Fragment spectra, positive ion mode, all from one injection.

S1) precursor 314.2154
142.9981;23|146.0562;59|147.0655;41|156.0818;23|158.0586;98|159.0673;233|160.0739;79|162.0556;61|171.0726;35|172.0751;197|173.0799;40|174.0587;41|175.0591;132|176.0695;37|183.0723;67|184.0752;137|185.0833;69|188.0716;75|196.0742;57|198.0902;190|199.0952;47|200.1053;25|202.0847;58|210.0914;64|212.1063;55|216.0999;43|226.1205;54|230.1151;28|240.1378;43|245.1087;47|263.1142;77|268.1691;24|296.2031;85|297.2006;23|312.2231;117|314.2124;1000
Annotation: Probably not a sample metabolite as such: calcium adduct ion, CaC17H33NNa+. Retention time: 291 s.

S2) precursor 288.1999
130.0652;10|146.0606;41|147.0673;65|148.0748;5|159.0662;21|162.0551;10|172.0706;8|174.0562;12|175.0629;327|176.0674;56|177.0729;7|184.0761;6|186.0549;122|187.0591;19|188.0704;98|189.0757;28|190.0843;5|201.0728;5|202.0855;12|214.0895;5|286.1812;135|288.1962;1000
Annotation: Probably not a sample metabolite as such: calcium adduct ion, CaC17H30N+. Retention time: 293 s.

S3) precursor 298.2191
105.0330;18 <C7H5O+ (loss of C13H23N)>|117.0684;13 <C9H9+ (loss of C11H19NO)>|130.0288;16|145.0600;15|156.0817;13 <C11H10N+ (loss of C9H18O)>|158.0628;23|159.0683;275|160.0726;55|168.0813;13 <C12H10N+ (loss of C8H18O)>|169.0827;15|172.0764;260 <C11H10NO+ (loss of C9H18)>|173.0817;65|174.0598;32|175.0587;32|176.0741;15|183.0737;13|184.0764;76 <C12H10NO+ (loss of C8H18)>|185.0810;89|186.0887;61|188.0686;30|196.0644;27|197.0832;34|198.0925;51 <C13H12NO+ (loss of C7H16)>|199.1017;13|200.1103;17|210.0893;112|211.1025;22|212.1243;16|213.1095;13|217.0449;14|222.8490;15|224.1068;16|234.9702;15|272.1965;15|296.1972;75|298.2158;1000 <precursor>
Annotation: C20H28NO+; most likely C20H27NO as [M+H]+. No structure assigned. Retention time: 293 s.
Chance of each structure for C20H27NO [M+H]+: 2-[(E)-undec-1-enyl]-1H-quinolin-4-one, CCCCCCCCCC=Cc1cc(O)c2ccccc2n1: 46%; 2-[(E)-dec-1-enyl]-1-methylquinolin-4-one, CCCCCCCCC=Cc1cc(=O)c2ccccc2n1C: 5%; none of these: 49%

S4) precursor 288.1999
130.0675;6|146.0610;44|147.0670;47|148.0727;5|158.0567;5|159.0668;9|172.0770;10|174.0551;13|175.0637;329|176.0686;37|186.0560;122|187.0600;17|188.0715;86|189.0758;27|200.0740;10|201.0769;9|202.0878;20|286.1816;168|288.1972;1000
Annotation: Probably not a sample metabolite as such: calcium adduct ion, CaC17H30N+. Retention time: 295 s.

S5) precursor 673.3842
71.0514;43|85.0298;56 <C4H5O2+>|129.0591;46|153.0568;36|171.0646;47|173.0128;35|185.0164;83|201.0065;39|203.0207;58 <C7H7O7+>|211.1293;113 <C10H20NaO3+>|245.0338;70|246.0424;42|263.0548;41|287.1200;81|305.1275;49|315.1069;492|316.1093;60|317.1180;44|329.1251;42 <C15H21O8+>|333.1128;107|349.1512;49 <C15H25O9+>|373.1613;34|381.2603;790|382.2658;173|383.2666;48|391.1552;70|409.1700;122|415.2318;35|434.2305;35|503.2462;138|504.2600;62|527.3231;272|528.3189;65|537.2264;137|561.3008;62|673.3799;1000 <precursor>
Annotation: [M+Na]+ of C32H58O13; a weak lead is Rha-Rha-C10-C10, CCCCCCCC(CC(=O)O)OC(=O)CC(CCCCCCC)OC1OC(C)C(O)C(O)C1OC1OC(C)C(O)C(O)C1O or something close to it. Retention time: 295 s.
Chance of each structure for C32H58O13 [M+Na]+: Rha-Rha-C10-C10, CCCCCCCC(CC(=O)O)OC(=O)CC(CCCCCCC)OC1OC(C)C(O)C(O)C1OC1OC(C)C(O)C(O)C1O: 62%; CCCCCCCC(CC(=O)O)OC(=O)CC(CCCCCCC)OC1OC(C)C(O)C(OC2OC(C)C(O)C(O)C2O)C1O: 6%; CCCCCCCC(CC(=O)O)OC(=O)CC(CCCCCCC)OC1(OC2OC(C)C(O)C(O)C2O)COC(C)C(O)C1O: 5%; CCCCCC(C)C(CC(=O)O)OC(=O)CC(OC1OC(C)C(O)C(O)C1OC1OC(C)C(O)C(O)C1O)C(C)CCCCC: 4%; none of these: 23%

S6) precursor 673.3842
189.0072;81|195.0663;66 <C10H11O4+>|203.0280;162|205.0398;96|211.1262;331|219.0123;76|250.9342;88|288.1889;96|292.9915;73|300.1042;88|303.1485;76|305.0603;68|315.1024;634|316.1059;139|333.1182;215|336.9706;68|352.4250;86|374.1082;68|378.2497;109|381.2582;1000 <C20H38NaO5+>|382.2604;298|383.8363;93|391.1547;71 <C15H28NaO10+>|409.1541;93|442.4644;68|465.1112;66|467.3546;73|503.2613;179|509.2052;73|518.8006;76|527.3185;222 <C26H48NaO9+ (loss of C6H10O4)>|528.3260;124|529.9666;66|634.4767;68|649.2526;104|673.3778;944 <precursor>
Annotation: [M+Na]+ of C32H58O13; a weak lead is Rha-Rha-C10-C10, CCCCCCCC(CC(=O)O)OC(=O)CC(CCCCCCC)OC1OC(C)C(O)C(O)C1OC1OC(C)C(O)C(O)C1O or something close to it. This scan alone may not settle the call. Retention time: 297 s.
Chance of each structure for C32H58O13 [M+Na]+: Rha-Rha-C10-C10, CCCCCCCC(CC(=O)O)OC(=O)CC(CCCCCCC)OC1OC(C)C(O)C(O)C1OC1OC(C)C(O)C(O)C1O: 61%; CCCCCCCC(CC(=O)O)OC(=O)CC(CCCCCCC)OC1OC(C)C(O)C(OC2OC(C)C(O)C(O)C2O)C1O: 5%; CCCCCCCC(CC(=O)O)OC(=O)CC(CCCCCCC)OC1(OC2OC(C)C(O)C(O)C2O)COC(C)C(O)C1O: 5%; CCCCCC(C)C(CC(=O)O)OC(=O)CC(OC1OC(C)C(O)C(O)C1OC1OC(C)C(O)C(O)C1O)C(C)CCCCC: 4%; none of these: 25%

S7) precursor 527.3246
73.0298;81 <C3H5O2+>|120.0458;69|159.0663;55 <C7H11O4+>|169.0557;106|191.0142;58|211.1319;410|212.1339;65|239.1611;58 <C12H24NaO3+>|245.1021;62|248.1853;65|258.1441;44|261.1741;55|263.1143;60 <C11H19O7+>|272.1950;67|276.1547;44|281.1663;71|302.2059;88|305.1271;58|308.0289;81|312.0244;83|313.1288;51 <C13H22NaO7+>|335.1127;71|357.1883;484|367.8958;74|373.2333;69 <C23H33O4+ (loss of C3H15NaO5)>|381.2629;661|382.2651;161|415.2415;99|419.1872;55|429.2506;60|433.2348;117|451.1818;85|527.3181;1000 <precursor>
Annotation: [M+Na]+ of C26H48O9; a weak lead is Rha-C10-C10, CCCCCCCC(CC(=O)O)OC(=O)CC(CCCCCCC)OC1OC(C)C(O)C(O)C1O or something close to it. This scan alone may not settle the call. Retention time: 297 s.
Chance of each structure for C26H48O9 [M+Na]+: Rha-C10-C10, CCCCCCCC(CC(=O)O)OC(=O)CC(CCCCCCC)OC1OC(C)C(O)C(O)C1O: 64%; CCCCCCCCC(OC(=O)CC(CCCCCCC)OC1OC(C)C(O)C(O)C1O)C(=O)O: 3%; none of these: 33%

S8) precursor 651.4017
69.0710;96 <C5H9+>|85.0328;77|111.0517;71|129.0624;93|135.1219;345|147.0589;74|149.0518;93|153.0500;110|153.1269;932 <C10H17O+>|157.0549;71|171.0673;153|171.1377;1000 <C10H19O2+>|176.0574;63|184.0660;79|201.0675;74 <C16H9+>|239.0974;112|240.0984;77|245.1021;82 <C11H17O6+>|257.1128;71|260.1758;90|272.1443;60|276.9249;79|290.1399;68|293.1224;63 <C12H21O8+>|333.9934;82|337.2748;68 <C21H37O3+>|340.2312;82|379.0062;68|381.6789;118|385.9371;71|436.7844;79|437.1708;74|444.3838;85|465.1799;66|468.3197;90|603.3826;66
Annotation: C32H59O13+; most likely C32H58O13 as [M+H]+. No structure assigned. This scan alone may not settle the call. Retention time: 298 s.
Chance of each structure for C32H58O13 [M+H]+: Rha-Rha-C10-C10, CCCCCCCC(CC(=O)O)OC(=O)CC(CCCCCCC)OC1OC(C)C(O)C(O)C1OC1OC(C)C(O)C(O)C1O: 45%; CCCCCCCC(CC(=O)O)OC(=O)CC(CCCCCCC)OC1OC(C)C(O)C(OC2OC(C)C(O)C(O)C2O)C1O: 8%; none of these: 47%

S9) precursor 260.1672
92.0236;10|103.0601;7|104.0460;10|106.1040;7|115.9676;15|120.0805;7|128.0522;13|130.0655;10|135.8934;13|144.0824;13|146.0603;70 <C9H8NO+ (loss of C7H14O)>|147.0642;61|148.0712;43|158.0571;20|162.0462;11|174.0501;10|175.0626;400|176.0682;46|177.0651;9|178.0886;6|186.0586;40|187.0685;8|188.0720;69 <C11H10NO2+ (loss of C5H12)>|189.0776;12|190.0863;8|194.0081;10|200.0739;10|202.0868;11|252.9538;11|253.9417;10|258.1450;47|260.1635;1000 <precursor>
Annotation: Best ion formula, uncertain: C16H22NO2+. This scan alone may not settle the call. Retention time: 299 s.
Chance of each structure for C16H21NO2 [M+H]+: 2-heptyl-3-hydroxy-4(1H)-Quinolone, CCCCCCCc1nc2ccccc2c(O)c1O: 12%; none of these: 88%

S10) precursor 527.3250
85.0268;104|98.9734;64|169.0412;205|183.1037;101 <C10H15O3+>|187.0610;154 <C8H11O5+>|201.0039;74 <C7H5O7+>|211.1290;617 <C10H20NaO3+>|218.1167;77|260.1590;85|263.0484;80|272.1965;64|293.1875;88|305.1378;96|311.1126;74 <C13H20NaO7+>|317.1225;202|329.1530;64|332.1317;90|339.1852;80|357.1832;684|358.1924;122|363.2398;69 <C18H35O7+ (loss of C8H13NaO2)>|373.1576;74|379.2495;74 <C20H36NaO5+ (loss of C6H12O4)>|381.2608;745 <C20H38NaO5+ (loss of C6H10O4)>|382.2691;170|383.2620;133|397.2379;85|410.1727;66|415.2372;90 <C21H35O8+ (loss of C5H13NaO)>|435.2399;61|463.1606;80|492.2179;80|493.1233;112|522.1591;80|525.2961;93|527.3239;1000 <precursor>
Annotation: [M+Na]+ of C26H48O9; a weak lead is Rha-C10-C10, CCCCCCCC(CC(=O)O)OC(=O)CC(CCCCCCC)OC1OC(C)C(O)C(O)C1O or something close to it. This scan alone may not settle the call. Retention time: 299 s.
Chance of each structure for C26H48O9 [M+Na]+: Rha-C10-C10, CCCCCCCC(CC(=O)O)OC(=O)CC(CCCCCCC)OC1OC(C)C(O)C(O)C1O: 65%; CCCCCCCCC(OC(=O)CC(CCCCCCC)OC1OC(C)C(O)C(O)C1O)C(=O)O: 3%; none of these: 32%

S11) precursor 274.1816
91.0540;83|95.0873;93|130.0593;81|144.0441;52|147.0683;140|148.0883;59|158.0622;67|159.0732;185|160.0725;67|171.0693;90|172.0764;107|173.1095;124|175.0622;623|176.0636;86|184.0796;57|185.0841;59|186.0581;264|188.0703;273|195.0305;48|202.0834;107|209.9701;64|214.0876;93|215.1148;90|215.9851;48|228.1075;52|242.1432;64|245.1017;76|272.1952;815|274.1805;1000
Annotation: Best ion formula, uncertain: C17H24NO2+. Retention time: 299 s.

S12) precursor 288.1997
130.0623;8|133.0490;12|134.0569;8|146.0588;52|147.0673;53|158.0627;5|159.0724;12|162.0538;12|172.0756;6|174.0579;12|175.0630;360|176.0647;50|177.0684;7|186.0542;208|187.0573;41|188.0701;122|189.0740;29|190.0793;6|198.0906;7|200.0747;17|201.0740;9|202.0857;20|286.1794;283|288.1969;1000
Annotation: Probably not a sample metabolite as such: calcium adduct ion, CaC17H30N+. Retention time: 301 s.

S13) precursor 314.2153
130.0650;27 <C9H8N+ (loss of C11H20O2)>|146.0630;61|147.0665;17|158.0586;57 <C10H8NO+ (loss of C10H20O)>|159.0673;335|160.0750;36 <C10H10NO+ (loss of C10H18O)>|161.0780;15|162.0539;102 <C9H8NO2+ (loss of C11H20)>|167.0746;16|172.0753;206 <C11H10NO+ (loss of C9H18O)>|173.0768;35|174.0530;60 <C10H8NO2+ (loss of C10H20)>|175.0620;147|176.0721;34 <C10H10NO2+ (loss of C10H18)>|183.0670;61|184.0755;100 <C12H10NO+ (loss of C8H18O)>|185.0812;57|186.0857;89|188.0692;82 <C11H10NO2+ (loss of C9H18)>|189.0697;33|197.0831;16|198.0889;197|199.0945;36|202.0864;16 <C12H12NO2+ (loss of C8H16)>|209.0847;20|212.1028;65|226.1219;33 <C15H16NO+ (loss of C5H12O)>|227.0954;36|240.1349;40|245.1053;56|254.1500;15|256.1639;18|263.1176;39|298.2124;15|312.2321;276|314.2123;1000 <precursor>
Annotation: Best ion formula, uncertain: C20H28NO2+. Retention time: 301 s.
Chance of each structure for C20H27NO2 [M+H]+: 1-hydroxy-2-[(Z)-undec-4-enyl]quinolin-4-one, CCCCCCC=CCCCc1cc(=O)c2ccccc2n1O: 7%; 1-methoxy-3-methyl-2-[(E)-non-2-enyl]quinolin-4-one, CCCCCCC=CCc1c(C)c(=O)c2ccccc2n1OC: 5%; none of these: 88%

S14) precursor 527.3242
131.0044;54|153.1233;46 <C8H18NaO+>|169.0443;88|173.0088;51 <C6H5O6+>|191.0276;72|203.0241;91|211.1304;830|212.1335;77|222.0313;54|226.9976;56|229.1442;38 <C12H21O4+>|245.0318;57|259.1482;43|260.1749;38|263.0495;80|271.1982;40|272.1437;45|281.0588;86|293.1437;80|294.9472;43|305.1179;128 <C11H22NaO8+>|317.1220;110|328.9563;45|357.1857;528 <C16H30NaO7+ (loss of C10H18O2)>|358.1871;93|359.1903;43|373.1500;46 <C15H26NaO9+ (loss of C11H22)>|381.2610;856 <C20H38NaO5+ (loss of C6H10O4)>|382.2701;104|397.2134;43|409.1732;54|427.1789;85|434.2561;51|437.1966;40|464.4507;59|527.3181;1000 <precursor>
Annotation: Likely Rha-C10-C10, CCCCCCCC(CC(=O)O)OC(=O)CC(CCCCCCC)OC1OC(C)C(O)C(O)C1O or a close isomer (C26H48O9, [M+Na]+). Retention time: 301 s.
Chance of each structure for C26H48O9 [M+Na]+: Rha-C10-C10, CCCCCCCC(CC(=O)O)OC(=O)CC(CCCCCCC)OC1OC(C)C(O)C(O)C1O: 75%; none of these: 25%

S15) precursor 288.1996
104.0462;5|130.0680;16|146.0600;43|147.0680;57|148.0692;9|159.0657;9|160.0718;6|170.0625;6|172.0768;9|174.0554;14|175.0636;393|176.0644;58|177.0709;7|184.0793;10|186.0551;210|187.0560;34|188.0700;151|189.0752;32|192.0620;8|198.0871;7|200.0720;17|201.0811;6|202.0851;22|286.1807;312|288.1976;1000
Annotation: Probably not a sample metabolite as such: calcium adduct ion, CaC17H30N+. Retention time: 303 s.

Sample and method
Organism: Pseudomonas aeruginosa
Instrument: microTOF LC
Genotype: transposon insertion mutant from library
Strain: PA14
Extract: ethyl acetate/methanol
Title: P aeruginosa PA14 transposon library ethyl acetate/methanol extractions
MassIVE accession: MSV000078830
